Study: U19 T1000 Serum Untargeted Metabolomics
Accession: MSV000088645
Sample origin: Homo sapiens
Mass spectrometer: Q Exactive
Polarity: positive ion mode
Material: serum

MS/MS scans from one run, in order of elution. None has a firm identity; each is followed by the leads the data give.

add_spectrum(spectrum=1, precursor=516.3392, precursorCharge="1+", rtSec=204, mz=[280.086, 275.226, 177.113, 133.086, 131.071, 117.055, 103.039, 89.060, 87.044, 84.936, 59.050], intensity=[5, 4, 8, 50, 7, 12, 17, 100, 36, 4, 14], ion=["", "", "C8H17O4+", "C6H13O3+", "C6H11O3+", "C5H9O3+", "C4H7O3+", "C4H9O2+", "C4H7O2+", "", "C3H7O+"])
-> Tentative composition C23H50NO11+. (p = 0.67).
Candidates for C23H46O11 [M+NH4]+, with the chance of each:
- 15% C=CCOCCOCCOCCOCCOCCOCCOCCOCCOCCOCCO
- 7% C=C(C)OCCOCCOCCOCCOCCOCCOCCOCCOCCOCCO (in silico)
- 78% other

add_spectrum(spectrum=2, precursor=560.3648, precursorCharge="1+", rtSec=207, mz=[417.980, 347.782, 288.922, 274.108, 237.294, 220.935, 218.092, 190.065, 166.934, 133.087, 131.071, 103.039, 90.977, 89.060, 87.044, 83.870, 72.917, 59.050], intensity=[8, 6, 19, 6, 6, 14, 7, 7, 8, 32, 7, 16, 21, 100, 38, 7, 5, 10], ion=["", "", "", "C15H16NO4+", "", "", "", "C14H8N+", "", "C6H13O3+", "C6H11O3+", "C4H7O3+", "", "C4H9O2+", "C4H7O2+", "", "", "C3H7O+"])
-> Tentative composition C25H54NO12+. (p = 0.70)

add_spectrum(spectrum=3, precursor=648.4175, precursorCharge="1+", rtSec=211, mz=[336.714, 249.976, 236.061, 193.898, 177.113, 144.104, 133.086, 103.039, 98.096, 91.893, 91.890, 89.060, 87.044, 64.937, 59.050], intensity=[7, 7, 7, 8, 8, 7, 33, 9, 7, 8, 11, 100, 34, 7, 6], ion=["", "", "", "", "C8H17O4+", "", "C6H13O3+", "C4H7O3+", "", "", "", "C4H9O2+", "C4H7O2+", "", "C3H7O+"])
-> C29H62NO14+; most likely C29H58O14 as [M+NH4]+. No structure assigned. (p = 0.90).
Candidates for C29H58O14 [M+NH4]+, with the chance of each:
- 24% COC(=O)CCOCCOCCOCCOCCOCCOCCOCCOCCOCCOCCOCCOC(C)C
- 20% C=CCOCCOCCOCCOCCOCCOCCOCCOCCOCCOCCOCCOCCOCCO
- 7% CC(C)(C)OC(=O)CCOCCOCCOCCOCCOCCOCCOCCOCCOCCOCCOCCO
- 49% other

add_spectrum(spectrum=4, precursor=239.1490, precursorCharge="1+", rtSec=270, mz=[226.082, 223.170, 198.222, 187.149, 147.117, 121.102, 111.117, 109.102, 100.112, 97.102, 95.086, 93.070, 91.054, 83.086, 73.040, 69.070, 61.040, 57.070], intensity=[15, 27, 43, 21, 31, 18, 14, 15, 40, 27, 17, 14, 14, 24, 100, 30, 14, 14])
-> Small ions: 109.102 C8H13+, 100.112 C6H14N+, 73.040 C2H5N2O+, 57.070 C4H9+. Formula: undetermined. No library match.

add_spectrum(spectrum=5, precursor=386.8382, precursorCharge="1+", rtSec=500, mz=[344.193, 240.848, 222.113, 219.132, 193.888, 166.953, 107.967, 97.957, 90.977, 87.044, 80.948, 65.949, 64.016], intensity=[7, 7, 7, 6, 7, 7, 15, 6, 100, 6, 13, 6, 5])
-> Likely inorganic or metal-containing ion. (p = 0.80)
